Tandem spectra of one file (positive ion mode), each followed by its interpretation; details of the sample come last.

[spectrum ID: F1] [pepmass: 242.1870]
84.0806 45% C5H10N+
85.0393 34% C3H5N2O+
86.0957 46% C5H12N+
95.0575 11%
96.0811 12% C6H10N+
98.0611 16%
112.0762 40% C6H10NO+
113.0334 10% C4H5N2O2+
113.0732 20%
113.1075 29% C6H13N2+
141.0686 12%
141.1035 51%
152.1181 9% C8H14N3+ loss of C4H10O2
152.1418 36%
153.1043 22%
164.0852 15%
165.0842 9%
197.1645 55% C11H21N2O+ loss of CH3NO
198.1237 44% C9H16N3O2+ loss of C3H8
210.0894 9%
214.1202 12%
225.1609 100%
Assignment: Ion formula probably C12H24N3O2+. A better scan would help confirm this. Elutes at 75 s.
Structure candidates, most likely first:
H-Lys-Leu-OH, CC(C)CC(NC(=O)C(N)CCCCN)C(=O)O as [M+H-H2O]+, p=0.28
3-(4-aminobutyl)-6-(2-methylpropyl)piperazine-2,5-dione, CC(C)CC1NC(=O)C(CCCCN)NC1=O as [M+H]+, p=0.04
none of these, p=0.68

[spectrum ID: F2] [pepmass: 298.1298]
84.0446 15% C4H6NO+
84.0804 23% C5H10N+
85.0275 28% C4H5O2+
87.0315 16%
91.0514 17%
103.0519 15%
110.0704 19%
120.0804 100% C8H10N+
121.0840 21%
130.0642 21% C9H8N+
144.0816 14%
156.0827 23%
158.0933 19%
168.0783 16% C9H12O3+•
176.1092 37%
216.1054 17%
232.0966 36% C13H14NO3+ loss of CH6O3
234.1109 62%
235.1172 15%
250.1075 43% C13H16NO4+ loss of CH4O2
251.1171 17%
262.1046 19%
Assignment: C14H20NO6+; most likely C14H19NO6 as [M+H]+. No structure assigned. A better scan would help confirm this. Elutes at 75 s.
Structure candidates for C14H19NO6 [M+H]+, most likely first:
O=C(O)C(Cc1ccccc1)NCC(=O)C(O)C(O)CO, p=0.08
O=C(O)C(Cc1ccccc1)NCC1(O)OCC(O)C1O, p=0.06
O=CC(NC(Cc1ccccc1)C(=O)O)C(O)C(O)CO (in silico), p=0.03
none of these, p=0.83

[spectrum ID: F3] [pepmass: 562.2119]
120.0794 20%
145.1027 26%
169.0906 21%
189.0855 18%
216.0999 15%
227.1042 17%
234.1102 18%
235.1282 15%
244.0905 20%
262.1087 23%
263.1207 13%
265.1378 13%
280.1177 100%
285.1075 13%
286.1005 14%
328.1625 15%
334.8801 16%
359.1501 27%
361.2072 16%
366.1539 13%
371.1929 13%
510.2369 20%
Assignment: Ion formula probably C24H36NO14+. A better scan would help confirm this. Elutes at 75 s.

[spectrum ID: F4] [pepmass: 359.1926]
84.0796 6% C5H10N+
86.0595 55% C4H8NO+
86.0958 38% C5H12N+
87.0961 4%
99.0265 3%
127.0853 4%
141.1036 7%
143.1178 30% C7H15N2O+
144.1179 5%
145.1316 4%
161.0763 4%
169.0969 5% C8H13N2O2+
183.1498 8% C10H19N2O+
187.1492 9%
189.0872 100% C7H13N2O4+
190.0898 20%
197.0979 3%
201.1301 4%
211.1450 4%
215.1383 5% C10H19N2O3+
261.1491 4%
275.0838 3%
Assignment: Ion formula probably C15H27N4O6+. A better scan would help confirm this. Elutes at 76 s.
Structure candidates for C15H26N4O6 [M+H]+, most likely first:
CCC(C)C(NC(=O)CNC(=O)CNC(=O)C(C)NC(C)=O)C(=O)O (in silico), p=0.08
COC(=O)C(C)NC(=O)C(C)NC(=O)C(C)NC(=O)C(C)NC(C)=O, p=0.03
none of these, p=0.89

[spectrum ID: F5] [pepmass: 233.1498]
84.0435 10% C4H6NO+
84.0646 7%
84.0822 6%
86.0959 100% C5H12N+
87.0987 12%
91.0560 6%
99.9822 5%
101.0713 11% C4H9N2O+
108.0567 6%
110.0706 20%
112.9908 5%
121.0786 8%
123.9445 5%
126.0754 5%
132.0997 9%
142.1255 14%
149.1105 6%
156.0814 5%
169.1318 9%
187.0964 6% C9H15O4+ loss of CH6N2
191.9381 8%
192.9803 5%
Assignment: C10H21N2O4+; most likely C10H20N2O4 as [M+H]+. No structure assigned. Likely class: Carboxylic acids and derivatives. Elutes at 78 s.

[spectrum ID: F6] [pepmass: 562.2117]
87.0799 7% C5H11O+
115.0377 16%
121.0816 10%
133.0472 10%
144.9778 8%
166.0600 7%
166.0818 8%
175.0718 7%
234.1120 44% C13H16NO3+
234.9827 8%
241.0338 8% C10H9O7+
252.1331 12%
262.1099 10%
280.1185 100% C14H18NO5+
281.1214 32%
292.1198 9%
371.1166 14% C13H23O12+
371.2010 8%
406.6797 8%
412.1564 16%
424.1892 10%
534.1396 9%
Assignment: Ion formula probably C24H36NO14+. A better scan would help confirm this. Elutes at 79 s.

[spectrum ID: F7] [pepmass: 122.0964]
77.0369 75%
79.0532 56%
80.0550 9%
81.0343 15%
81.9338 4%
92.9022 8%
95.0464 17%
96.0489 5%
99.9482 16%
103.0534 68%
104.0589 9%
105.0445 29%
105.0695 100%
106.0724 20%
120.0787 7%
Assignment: Ion formula probably C8H12N+. Another ion of the same compound would help confirm this. Some main peaks are unassigned, so the spectrum may be mixed. Elutes at 81 s.

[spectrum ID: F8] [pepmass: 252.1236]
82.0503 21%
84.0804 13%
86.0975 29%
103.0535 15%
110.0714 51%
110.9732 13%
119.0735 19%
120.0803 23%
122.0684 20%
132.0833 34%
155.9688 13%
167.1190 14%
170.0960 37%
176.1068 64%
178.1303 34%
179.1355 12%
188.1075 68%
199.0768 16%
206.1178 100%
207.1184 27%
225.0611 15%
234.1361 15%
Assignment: C13H18NO4+; most likely C13H17NO4 as [M+H]+. No structure assigned. Elutes at 83 s.

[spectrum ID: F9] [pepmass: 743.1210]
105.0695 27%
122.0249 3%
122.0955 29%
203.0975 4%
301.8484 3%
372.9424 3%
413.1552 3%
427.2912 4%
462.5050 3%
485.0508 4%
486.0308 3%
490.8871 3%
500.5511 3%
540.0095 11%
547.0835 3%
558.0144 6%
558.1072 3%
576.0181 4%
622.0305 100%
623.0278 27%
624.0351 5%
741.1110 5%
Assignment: By mass alone: 122.0955 C8H12N+, 105.0695 C8H9+. Elutes at 84 s.

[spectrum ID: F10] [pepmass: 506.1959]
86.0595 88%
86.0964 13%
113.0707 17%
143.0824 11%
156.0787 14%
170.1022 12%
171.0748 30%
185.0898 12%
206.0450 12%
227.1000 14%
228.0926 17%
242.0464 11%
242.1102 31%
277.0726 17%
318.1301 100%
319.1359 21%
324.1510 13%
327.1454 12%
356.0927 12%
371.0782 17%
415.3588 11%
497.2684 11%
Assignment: By mass alone: 113.0707 C5H9N2O+, 86.0964 C5H12N+, 86.0595 C4H8NO+. Elutes at 85 s.

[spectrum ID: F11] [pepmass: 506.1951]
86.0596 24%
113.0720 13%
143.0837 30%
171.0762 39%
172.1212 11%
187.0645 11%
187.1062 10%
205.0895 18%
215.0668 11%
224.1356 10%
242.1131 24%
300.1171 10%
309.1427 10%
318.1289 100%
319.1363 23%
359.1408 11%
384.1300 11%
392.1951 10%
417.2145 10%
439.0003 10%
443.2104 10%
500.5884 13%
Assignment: By mass alone: 171.0762 C7H11N2O3+, 86.0596 C4H8NO+. Elutes at 86 s.

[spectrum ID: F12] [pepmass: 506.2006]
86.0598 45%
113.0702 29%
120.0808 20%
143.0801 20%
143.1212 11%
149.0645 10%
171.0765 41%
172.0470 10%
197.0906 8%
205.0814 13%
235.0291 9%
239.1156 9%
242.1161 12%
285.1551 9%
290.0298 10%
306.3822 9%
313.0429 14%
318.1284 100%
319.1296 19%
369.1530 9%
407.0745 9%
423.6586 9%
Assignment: By mass alone: 120.0808 C8H10N+, 113.0702 C5H9N2O+, 86.0598 C4H8NO+. Elutes at 87 s.

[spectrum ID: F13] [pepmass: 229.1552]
85.0406 6%
85.0644 4% C5H9O+
86.0959 100% C5H12N+
90.9470 5%
99.0623 4%
100.9367 4%
113.0339 11% C4H5N2O2+
113.1053 12%
116.9249 4%
119.0240 4%
122.0248 5%
139.0790 4%
141.1008 25%
142.1052 4%
145.9299 6%
155.1220 5%
167.1604 4%
169.0978 11% C8H13N2O2+ loss of C3H8O
188.9267 4%
205.8861 4%
211.1054 7%
222.0932 4%
Assignment: C11H21N2O3+; most likely C11H20N2O3 as [M+H]+. No structure assigned. Likely class: Carboxylic acids and derivatives. Elutes at 96 s.

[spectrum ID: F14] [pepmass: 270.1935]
98.0603 17% C5H8NO+
110.0723 6%
113.1073 6% C6H13N2+
129.1004 12%
136.9300 5%
139.0793 5%
140.0755 6%
141.1007 15%
166.1213 11% C8H14N4+•
178.0869 5%
183.1479 29%
184.1544 6% C8H18N5+ loss of C4H6O2
189.0063 5%
192.1319 5%
196.1052 6%
209.1068 6%
209.9344 6%
211.1438 100% C11H19N2O2+ loss of CH5N3
212.1502 5% C9H18N5O+ loss of C3H6O
225.0911 5%
240.1703 6%
254.1639 6%
Assignment: C12H24N5O2+; most likely C12H23N5O2 as [M+H]+. No structure assigned. Likely class: Carboxylic acids and derivatives. A better scan would help confirm this. Elutes at 99 s.
Structure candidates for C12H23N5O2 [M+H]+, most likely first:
cyclo(L-Leu-Arg), CC(C)CC1NC(=O)C(CCCNC(=N)N)NC1=O, p=0.28
CCC(C)C1NC(=O)C(CCCNC(=N)N)NC1=O (in silico), p=0.05
none of these, p=0.67

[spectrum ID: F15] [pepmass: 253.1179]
84.0822 5%
103.0535 11% C8H7+
107.0531 5%
110.0703 6%
119.0728 5%
120.0814 100% C8H10N+
121.0839 8%
123.0900 4%
130.0885 4%
131.0503 12%
139.0439 7%
139.9998 5%
150.0581 6%
164.1163 6%
166.0883 20%
182.1146 6%
184.1233 5%
186.9650 8%
187.0460 6%
196.1114 5%
198.9266 4%
210.0192 4%
Assignment: Ion formula probably C12H17N2O4+. Likely class: Carboxylic acids and derivatives. Elutes at 100 s.

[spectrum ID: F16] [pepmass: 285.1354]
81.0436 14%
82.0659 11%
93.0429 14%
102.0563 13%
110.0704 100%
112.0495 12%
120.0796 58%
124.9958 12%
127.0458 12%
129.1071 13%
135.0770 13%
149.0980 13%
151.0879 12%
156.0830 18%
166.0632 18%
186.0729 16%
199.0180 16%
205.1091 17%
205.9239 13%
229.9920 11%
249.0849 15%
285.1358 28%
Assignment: Ion formula probably C15H17N4O2+. A better scan would help confirm this. Elutes at 109 s.

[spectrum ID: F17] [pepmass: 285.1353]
82.0529 14%
83.0612 6%
84.0781 11%
93.0434 11%
110.0706 100% C5H8N3+
112.0882 7%
116.0707 10% C5H10NO2+
120.0811 11% C8H10N+
129.1004 11%
150.0666 6% C7H8N3O+
166.0580 8%
172.0789 6%
173.0863 7%
191.1111 5%
204.0827 6%
212.1169 25% C13H14N3+ loss of C2H3NO2
215.9146 9%
231.0792 7%
240.1100 7%
257.1414 10%
268.1079 10% C15H14N3O2+ loss of NH3
285.1332 31% C15H17N4O2+ (precursor)
Assignment: Ion formula probably C15H17N4O2+. Likely class: Carboxylic acids and derivatives. Elutes at 112 s.
Structure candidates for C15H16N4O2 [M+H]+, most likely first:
CYCLO(-HIS-PHE), O=C1NC(Cc2cnc[nH]2)C(=O)NC1Cc1ccccc1, p=0.23
none of these, p=0.77

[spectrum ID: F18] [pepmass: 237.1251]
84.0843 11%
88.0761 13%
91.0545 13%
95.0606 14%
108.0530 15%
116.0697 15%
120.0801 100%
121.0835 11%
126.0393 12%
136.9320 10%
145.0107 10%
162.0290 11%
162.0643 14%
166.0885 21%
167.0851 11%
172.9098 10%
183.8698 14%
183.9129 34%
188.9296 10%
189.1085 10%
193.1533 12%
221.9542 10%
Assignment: By mass alone: 116.0697 C5H10NO2+, 95.0606 C5H7N2+, 91.0545 C7H7+, 88.0761 C4H10NO+. Elutes at 115 s.

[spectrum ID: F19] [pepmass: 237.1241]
103.0562 6%
120.0799 100% C8H10N+
121.0838 9%
128.0730 7%
131.9737 6%
133.9080 7%
135.0301 8%
140.0042 6%
143.0678 6%
166.0875 10%
167.0850 5%
171.0322 6%
172.9506 13%
173.1227 6%
176.9266 8%
181.9160 8%
183.9108 9%
184.9429 5%
189.9240 5%
211.9431 7%
216.9268 7%
221.0982 6%
Assignment: Ion formula probably C12H17N2O3+. Likely class: Carboxylic acids and derivatives. Elutes at 116 s.
Structure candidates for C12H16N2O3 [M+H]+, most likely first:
beta-Ala-Phe, NCCC(=O)NC(Cc1ccccc1)C(=O)O, p=0.08
Ala-phe, CC(N)C(=O)NC(Cc1ccccc1)C(=O)O, p=0.04
none of these, p=0.88

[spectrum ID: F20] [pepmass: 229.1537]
81.0669 7%
86.0958 100% C5H12N+
98.0648 7%
109.0645 7% C7H9O+
110.0657 7%
110.9796 9%
113.0241 9% C5H5O3+
113.1079 19% C6H13N2+
116.0712 78% C5H10NO2+
117.0722 8%
128.9382 6%
129.9716 9%
135.9495 11%
141.1004 23%
142.1119 10%
145.9276 11%
161.0701 8%
163.9367 10%
165.9616 7%
181.9519 9%
193.0459 7%
218.9202 8%
Assignment: C11H21N2O3+; most likely C11H20N2O3 as [M+H]+. No structure assigned. Likely class: Carboxylic acids and derivatives. A better scan would help confirm this. Elutes at 116 s.
Structure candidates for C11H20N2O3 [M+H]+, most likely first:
Leucylproline, CC(C)CC(N)C(=O)N1CCCC1C(=O)O, p=0.13
H-Ile-Pro-OH, CCC(C)C(N)C(=O)N1CCCC1C(=O)O, p=0.09
none of these, p=0.78

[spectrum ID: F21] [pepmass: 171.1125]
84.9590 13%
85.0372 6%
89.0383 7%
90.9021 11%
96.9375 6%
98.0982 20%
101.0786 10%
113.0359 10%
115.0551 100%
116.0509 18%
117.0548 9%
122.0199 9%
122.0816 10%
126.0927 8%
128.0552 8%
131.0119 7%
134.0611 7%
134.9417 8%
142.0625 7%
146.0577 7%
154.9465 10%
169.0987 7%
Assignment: The ion is C8H15N2O2+. A better scan would help confirm this. Some main peaks are unassigned, so the spectrum may be mixed. Elutes at 120 s.

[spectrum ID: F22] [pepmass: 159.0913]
82.9413 10%
89.0384 10% C7H5+ loss of C3H6N2
91.0553 10%
97.9685 10%
100.9432 14%
106.0612 17%
106.9930 9%
109.9564 9%
115.0552 35%
117.0575 100% C8H7N+•
118.0598 31%
118.9447 12%
130.0651 72% C9H8N+ loss of CH3N
131.0696 12%
132.0803 91% C9H10N+ loss of HCN
133.0847 20%
136.9303 13%
140.0501 17%
142.0623 30%
143.0723 20% C10H9N+•
144.0676 8%
159.0901 21% C10H11N2+ (precursor)
Assignment: C10H11N2+; most likely C10H10N2 as [M+H]+. No structure assigned. A better scan would help confirm this. Elutes at 121 s.
Structure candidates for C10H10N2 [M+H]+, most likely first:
1,2,3,4-tetrahydropyrrolo[2,3-b]indole, c1ccc2c3c([nH]c2c1)NCC3, p=0.26
4-(1H-pyridin-4-ylidene)-1H-pyridine, C1=CC(=C2C=CNC=C2)C=CN1, p=0.06
3-(aziridin-2-yl)-1H-indole, c1ccc2c(C3CN3)c[nH]c2c1, p=0.04
1,2,3,4-tetrahydropyrrolo[3,4-b]indole, c1ccc2c3c([nH]c2c1)CNC3, p=0.04
2-(1H-indol-3-yl)ethanimine, N=CCc1c[nH]c2ccccc12, p=0.03
none of these, p=0.57

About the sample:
Organism or sample type: Lactobacillus gasseri
MS platform: maXis
Sample metadata: time: 72 h anaerobic incubation; strain: Lactobacillus gasseri EX336960VC03; medium: fecal culture medium with bile salts; extract: methanol; method: polar C18 reverse phase, positive ESI, maXis Q-ToF; material: bacterial culture
Dataset: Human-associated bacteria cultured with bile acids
